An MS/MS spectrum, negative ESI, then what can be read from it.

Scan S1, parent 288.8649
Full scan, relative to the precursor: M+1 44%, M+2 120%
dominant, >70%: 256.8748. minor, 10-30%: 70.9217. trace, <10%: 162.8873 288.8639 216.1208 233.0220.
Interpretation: Likely inorganic or metal-containing ion. This scan alone may not settle the call. Confidence 0.78. Elutes at 1624 s. Collision energy 21.5.

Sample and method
Species: Solanum lycopersicum
MS platform: Thermo Q Exactive Plus Orbitrap
Preparation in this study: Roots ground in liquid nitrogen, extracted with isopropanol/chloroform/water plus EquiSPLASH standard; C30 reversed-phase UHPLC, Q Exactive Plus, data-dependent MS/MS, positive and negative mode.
Method: C30 reversed phase, negative mode
Treatment: hypoxia (48 h waterlogging)
Extract: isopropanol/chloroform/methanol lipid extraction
Material: roots
Strain: Moneymaker
Study: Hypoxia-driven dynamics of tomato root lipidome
